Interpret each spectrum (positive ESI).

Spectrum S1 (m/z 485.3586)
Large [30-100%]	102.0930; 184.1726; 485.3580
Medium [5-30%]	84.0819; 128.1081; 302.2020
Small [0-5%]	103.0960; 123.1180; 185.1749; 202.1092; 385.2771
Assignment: Composition C26H49N2O6+; not identified further. This scan alone may not settle the call. Much of the strong signal is not assigned to this ion. Eluted at 74 s.

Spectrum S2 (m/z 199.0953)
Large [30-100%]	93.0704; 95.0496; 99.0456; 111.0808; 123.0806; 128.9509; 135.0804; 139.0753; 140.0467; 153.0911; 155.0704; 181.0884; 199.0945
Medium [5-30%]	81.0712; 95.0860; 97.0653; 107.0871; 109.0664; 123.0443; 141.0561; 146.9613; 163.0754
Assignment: Ion C10H15O4+, likely [M+H]+ of C10H14O4; structure open. Eluted at 74 s.

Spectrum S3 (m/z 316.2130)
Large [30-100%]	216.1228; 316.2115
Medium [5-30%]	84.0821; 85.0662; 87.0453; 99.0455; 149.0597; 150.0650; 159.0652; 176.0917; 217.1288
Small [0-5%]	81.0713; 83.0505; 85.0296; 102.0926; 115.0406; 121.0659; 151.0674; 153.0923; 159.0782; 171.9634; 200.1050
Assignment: Ion C16H30NO5+, likely [M+H]+ of C16H29NO5; structure open. This scan alone may not settle the call. Eluted at 75 s.
Assigned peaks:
  121.0659 C8H9O+
  149.0597 C9H9O2+
  159.0652 C7H11O4+
  176.0917 C7H14NO4+
  216.1228 C10H18NO4+
  316.2115 C16H30NO5+ (precursor)
Chance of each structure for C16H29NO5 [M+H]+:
  COC(=O)CCC(=O)OCCN1C(C)(C)CC(O)CC1(C)C, p=0.44
  C=C(CC(=O)OC)OOCCN1C(C)(C)CC(O)CC1(C)C, p=0.05
  COC(=O)CCC(=O)OCCN1C(C)(C)CCC(O)C1(C)C, p=0.03
  other, p=0.48

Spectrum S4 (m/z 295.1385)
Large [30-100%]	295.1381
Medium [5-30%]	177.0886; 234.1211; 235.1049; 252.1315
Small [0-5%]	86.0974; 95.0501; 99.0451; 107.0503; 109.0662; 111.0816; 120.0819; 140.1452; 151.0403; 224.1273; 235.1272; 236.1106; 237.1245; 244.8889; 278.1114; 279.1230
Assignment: Tentative composition C12H23O8+. Another ion of the same compound would help confirm this. Eluted at 75 s.

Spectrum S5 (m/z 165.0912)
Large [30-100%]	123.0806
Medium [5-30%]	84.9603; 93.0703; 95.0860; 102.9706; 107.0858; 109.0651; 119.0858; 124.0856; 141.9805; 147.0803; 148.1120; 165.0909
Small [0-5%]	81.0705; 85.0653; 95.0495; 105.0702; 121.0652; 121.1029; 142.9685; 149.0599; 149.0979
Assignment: Ion C10H13O2+, likely [M+H]+ of C10H12O2; structure open. Eluted at 76 s.
Assigned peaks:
  85.0653 C5H9O+ loss of C5H4O
  93.0703 C7H9+ loss of C3H4O2
  95.0860 C7H11+ loss of C3H2O2
  107.0858 C8H11+ loss of C2H2O2
  109.0651 C7H9O+ loss of C3H4O
  119.0858 C9H11+ loss of CH2O2
  121.0652 C8H9O+ loss of C2H4O
  147.0803 C10H11O+ loss of H2O
  165.0909 C10H13O2+ (precursor)

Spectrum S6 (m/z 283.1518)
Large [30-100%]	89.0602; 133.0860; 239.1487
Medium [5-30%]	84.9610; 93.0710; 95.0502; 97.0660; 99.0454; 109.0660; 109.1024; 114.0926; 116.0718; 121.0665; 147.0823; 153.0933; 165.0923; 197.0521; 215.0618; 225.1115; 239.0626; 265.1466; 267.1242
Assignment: Small ions: 133.0860 C6H13O3+, 89.0602 C4H9O2+. Commonly read as 133.0860 (polyethylene glycol unit), 89.0602 (polyethylene glycol unit), though other structures fit. Eluted at 77 s.

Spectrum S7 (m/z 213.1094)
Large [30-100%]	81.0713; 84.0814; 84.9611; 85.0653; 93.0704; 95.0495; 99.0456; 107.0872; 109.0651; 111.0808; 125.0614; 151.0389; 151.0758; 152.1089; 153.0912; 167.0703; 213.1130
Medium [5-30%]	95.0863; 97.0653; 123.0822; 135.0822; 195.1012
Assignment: Small ions: 85.0653 C5H9O+. Eluted at 77 s.

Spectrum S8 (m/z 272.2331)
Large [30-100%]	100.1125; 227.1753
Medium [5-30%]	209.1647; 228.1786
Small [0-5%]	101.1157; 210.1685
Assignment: Losses from the precursor: C2H7N to 227.1753. Tentative formulas, best first: C14H30N3O2+, score 0.62. Top candidate: [M+H]+ of C14H29N3O2. If C14H30N3O2+: assigned ions: 227.1753 C12H23N2O2+, 209.1647 C12H21N2O+, 100.1125 C6H14N+. Eluted at 78 s.

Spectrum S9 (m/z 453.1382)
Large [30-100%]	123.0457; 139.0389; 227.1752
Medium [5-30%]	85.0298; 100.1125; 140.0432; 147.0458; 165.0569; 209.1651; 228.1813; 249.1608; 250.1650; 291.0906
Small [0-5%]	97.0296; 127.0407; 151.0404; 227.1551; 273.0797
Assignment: Composition C21H25O11+; not identified further. This scan alone may not settle the call. Much of the strong signal is not assigned to this ion. Eluted at 78 s.

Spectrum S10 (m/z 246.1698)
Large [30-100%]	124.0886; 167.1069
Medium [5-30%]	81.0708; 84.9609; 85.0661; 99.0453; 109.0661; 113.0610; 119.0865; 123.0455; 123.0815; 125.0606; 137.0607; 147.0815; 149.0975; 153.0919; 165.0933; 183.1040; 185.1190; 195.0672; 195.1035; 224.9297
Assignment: Tentative composition C12H24NO4+. Eluted at 79 s.
Assigned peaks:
  81.0708 C6H9+
  119.0865 C9H11+
  125.0606 C7H9O2+
  147.0815 C10H11O+ loss of C2H13NO3
  153.0919 C9H13O2+ loss of C3H11NO2
  167.1069 C10H15O2+ loss of C2H9NO2

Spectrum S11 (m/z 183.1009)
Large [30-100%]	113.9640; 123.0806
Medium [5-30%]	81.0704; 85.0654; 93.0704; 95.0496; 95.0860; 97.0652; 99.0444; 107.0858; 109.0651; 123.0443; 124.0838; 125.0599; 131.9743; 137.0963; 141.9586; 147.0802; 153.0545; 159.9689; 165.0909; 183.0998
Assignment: Ion C10H15O3+, likely [M+H]+ of C10H14O3; structure open. Eluted at 79 s.
Assigned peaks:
  81.0704 C6H9+
  85.0654 C5H9O+ loss of C5H6O2
  93.0704 C7H9+ loss of C3H6O3
  95.0496 C6H7O+ loss of C4H8O2
  95.0860 C7H11+ loss of C3H4O3
  97.0652 C6H9O+ loss of C4H6O2
  99.0444 C5H7O2+ loss of C5H8O
  107.0858 C8H11+ loss of C2H4O3
  109.0651 C7H9O+ loss of C3H6O2
  123.0443 C7H7O2+ loss of C3H8O
  125.0599 C7H9O2+ loss of C3H6O
  137.0963 C9H13O+ loss of CH2O2
  147.0802 C10H11O+ loss of 2 H2O
  153.0545 C8H9O3+ loss of C2H6
  165.0909 C10H13O2+ loss of H2O
  183.0998 C10H15O3+ (precursor)

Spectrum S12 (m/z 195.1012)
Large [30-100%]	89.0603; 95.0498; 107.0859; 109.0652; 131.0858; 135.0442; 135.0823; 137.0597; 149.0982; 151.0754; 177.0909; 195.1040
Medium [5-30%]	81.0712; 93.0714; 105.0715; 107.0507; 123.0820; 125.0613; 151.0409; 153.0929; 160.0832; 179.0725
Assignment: Losses from the precursor: H2O to 177.0909, CH2O2 + H2O to 131.0858. Tentative formulas, best first: C11H15O3+, score 0.86. If C11H15O3+: assigned ions: 177.0909 C11H13O2+, 151.0754 C9H11O2+, 137.0597 C8H9O2+, 135.0442 C8H7O2+, 131.0858 C10H11+, 109.0652 C7H9O+, 107.0859 C8H11+, 95.0498 C6H7O+. Eluted at 80 s.

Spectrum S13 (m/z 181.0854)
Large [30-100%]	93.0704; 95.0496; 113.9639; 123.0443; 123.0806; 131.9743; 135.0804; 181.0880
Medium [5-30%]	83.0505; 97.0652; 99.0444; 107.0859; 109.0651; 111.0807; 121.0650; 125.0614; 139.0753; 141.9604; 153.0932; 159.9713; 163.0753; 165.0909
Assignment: Tentative composition C10H13O3+. Eluted at 81 s.
Assigned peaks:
  93.0704 C7H9+ loss of C3H4O3
  95.0496 C6H7O+ loss of C4H6O2
  97.0652 C6H9O+ loss of C4H4O2
  99.0444 C5H7O2+ loss of C5H6O
  107.0859 C8H11+ loss of C2H2O3
  109.0651 C7H9O+ loss of C3H4O2
  111.0807 C7H11O+ loss of C3H2O2
  121.0650 C8H9O+ loss of C2H4O2
  123.0443 C7H7O2+ loss of C3H6O
  139.0753 C8H11O2+ loss of C2H2O
  163.0753 C10H11O2+ loss of H2O
  181.0880 C10H13O3+ (precursor)

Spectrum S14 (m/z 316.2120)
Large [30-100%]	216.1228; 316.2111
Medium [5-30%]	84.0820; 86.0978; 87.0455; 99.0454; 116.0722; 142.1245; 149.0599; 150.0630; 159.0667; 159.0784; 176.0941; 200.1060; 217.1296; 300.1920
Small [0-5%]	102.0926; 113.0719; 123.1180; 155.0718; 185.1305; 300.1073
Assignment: Ion C16H30NO5+, likely [M+H]+ of C16H29NO5; structure open. Eluted at 81 s.

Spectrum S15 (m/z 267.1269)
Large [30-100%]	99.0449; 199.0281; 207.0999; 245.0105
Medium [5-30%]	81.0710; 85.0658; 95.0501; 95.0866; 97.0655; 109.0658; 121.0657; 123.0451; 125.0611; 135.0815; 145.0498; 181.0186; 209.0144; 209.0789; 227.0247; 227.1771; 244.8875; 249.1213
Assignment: Small ions: 121.0657 C8H9O+, 97.0655 C6H9O+. Eluted at 81 s.

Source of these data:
Listed for the study as a whole: Homo sapiens, environmental samples
Acquired on: Orbitrap (Q-Exactive)
Preparation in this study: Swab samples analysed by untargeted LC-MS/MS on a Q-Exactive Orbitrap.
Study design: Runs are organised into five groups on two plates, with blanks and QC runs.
Sample metadata: material: swab
